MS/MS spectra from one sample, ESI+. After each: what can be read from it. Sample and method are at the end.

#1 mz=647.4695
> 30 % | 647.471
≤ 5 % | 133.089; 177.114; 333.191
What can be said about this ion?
Ion C33H68NaO10+, likely [M+Na]+ of C33H68O10; structure open. This scan alone may not settle the call. RT = 9.9 min.
Assigned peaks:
m/z 177.114 C8H17O4+
m/z 647.471 precursor
Structure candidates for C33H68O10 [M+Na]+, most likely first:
CCCCCCCCCCCCCCCOCCOCCOCCOCCOCCOCCOCCOCCOCCO (0.17)
CCCCCCCCCCCCOCC(C)OCC(C)OCC(C)OCCOCCOCCOCCOCCOCCO (0.07)
CCCCCCCCCCCCCOCCOCCOCCOCCOCCOCCOCCOCCOCCOCC (0.06)
something else (0.70)

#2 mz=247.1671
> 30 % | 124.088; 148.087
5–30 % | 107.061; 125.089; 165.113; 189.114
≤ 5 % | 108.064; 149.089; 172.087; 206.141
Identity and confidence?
Best ion formula, uncertain: C12H19N6+. RT = 14.3 min.
Assigned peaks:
m/z 107.061 C6H7N2+ loss of C6H12N4
m/z 124.088 C6H10N3+ loss of C6H9N3
m/z 148.087 C8H10N3+ loss of C4H9N3
m/z 165.113 C8H13N4+ loss of C4H6N2
m/z 189.114 C10H13N4+ loss of C2H6N2

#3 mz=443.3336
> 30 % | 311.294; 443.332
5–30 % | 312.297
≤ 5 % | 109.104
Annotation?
Ion C23H48NaO6+, likely [M+Na]+ of C23H48O6; structure open. Likely class: Organooxygen compounds. Another ion of the same compound would help confirm this. RT = 9.3 min.
Assigned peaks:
m/z 311.294 C20H39O2+ loss of C3H9NaO4
m/z 443.332 precursor

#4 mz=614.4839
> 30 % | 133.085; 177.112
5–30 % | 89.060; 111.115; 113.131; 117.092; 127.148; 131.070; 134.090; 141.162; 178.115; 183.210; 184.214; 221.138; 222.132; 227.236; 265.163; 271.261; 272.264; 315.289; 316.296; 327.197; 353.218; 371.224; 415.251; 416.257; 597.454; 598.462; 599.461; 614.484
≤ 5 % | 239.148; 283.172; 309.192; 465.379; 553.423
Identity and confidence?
Tentatively CCCCCCCCCCCCCOCCOCCOCCOCCOCCOCCOCCOCCOCCO or a related isomer (C31H64O10, [M+NH4]+). RT = 9.1 min.
Assigned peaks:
m/z 89.060 C4H9O2+
m/z 113.131 C8H17+
m/z 117.092 C6H13O2+
m/z 127.148 C9H19+
m/z 131.070 C6H11O3+
m/z 133.085 C6H13O3+
m/z 141.162 C10H21+
m/z 177.112 C8H17O4+
m/z 183.210 C13H27+
m/z 221.138 C10H21O5+
m/z 222.132 C9H20NO5+
m/z 227.236 C15H31O+
m/z 239.148 C10H23O6+
m/z 265.163 C12H25O6+
m/z 271.261 C17H35O2+
m/z 309.192 C14H29O7+
m/z 315.289 C19H39O3+
m/z 371.224 C16H35O9+
m/z 415.251 C18H39O10+ loss of C13H29N
m/z 597.454 C31H65O10+ loss of NH3
m/z 614.484 precursor
Structure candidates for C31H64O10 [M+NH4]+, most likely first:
CCCCCCCCCCCCCOCCOCCOCCOCCOCCOCCOCCOCCOCCO (0.37)
CC(C)CCCCCCCCCCOCCOCCOCCOCCOCCOCCOCCOCCOCCO (0.06)
CCCCCCCCCCC(C)COCCOCCOCCOCCOCCOCCOCCOCCOCCO (0.04)
something else (0.53)

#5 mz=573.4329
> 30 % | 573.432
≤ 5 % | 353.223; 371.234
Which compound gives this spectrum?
Ion formula C30H62NaO8+; adduct and structure open. Another ion of the same compound would help confirm this. RT = 10.5 min

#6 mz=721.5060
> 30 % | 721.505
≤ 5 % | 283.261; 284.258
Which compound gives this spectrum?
Ion C36H74NaO12+, likely [M+Na]+ of C36H74O12; structure open. Another ion of the same compound would help confirm this. RT = 9.5 min.
Assigned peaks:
m/z 283.261 C18H35O2+
m/z 721.505 precursor

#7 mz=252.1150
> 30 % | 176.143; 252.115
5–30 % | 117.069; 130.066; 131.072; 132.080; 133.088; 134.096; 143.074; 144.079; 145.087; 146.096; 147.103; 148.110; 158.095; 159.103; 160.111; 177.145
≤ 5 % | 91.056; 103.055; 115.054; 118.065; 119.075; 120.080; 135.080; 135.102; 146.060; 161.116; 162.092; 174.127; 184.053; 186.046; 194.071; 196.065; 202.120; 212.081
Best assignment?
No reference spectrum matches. Tentative formulas, best first: C14H19ClNO+ 0.45. RT = 14.2 min

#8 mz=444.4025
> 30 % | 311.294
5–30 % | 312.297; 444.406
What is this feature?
Best ion formula, uncertain: C26H54NO4+. RT = 9.4 min.
Assigned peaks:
m/z 311.294 C20H39O2+ loss of C6H15NO2
m/z 444.406 precursor
Structure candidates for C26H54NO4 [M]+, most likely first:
CCCCCCCCCCCCCCCCCC(=O)OCC[N+](C)(C)CCOCCO (in silico) (0.11)
something else (0.89)

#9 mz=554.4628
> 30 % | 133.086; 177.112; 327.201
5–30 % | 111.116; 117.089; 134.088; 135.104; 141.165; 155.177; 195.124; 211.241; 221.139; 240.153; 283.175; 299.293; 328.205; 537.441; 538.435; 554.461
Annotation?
Tentatively CCCCCCCCCCCCCCCOCCOCCOCCOCCOCCOCCOCCO or a related isomer (C29H60O8, [M+NH4]+). Likely class: Organooxygen compounds. RT = 10.1 min.
Assigned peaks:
m/z 111.116 C8H15+
m/z 141.165 C10H21+
m/z 195.124 C8H19O5+
m/z 211.241 C15H31+
m/z 283.175 C12H27O7+
m/z 299.293 C19H39O2+
m/z 327.201 C14H31O8+
m/z 537.441 C29H61O8+ loss of NH3
m/z 538.435 C28H60NO8+ loss of CH4
m/z 554.461 precursor
Structure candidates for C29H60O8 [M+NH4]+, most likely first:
CCCCCCCCCCCCCCCOCCOCCOCCOCCOCCOCCOCCO (0.54)
something else (0.46)

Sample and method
Species named by the depositors: Homo sapiens
MS platform: maXis
Material: child mattress dust
Health: no asthma
Data set: Mattress Dust
Accession: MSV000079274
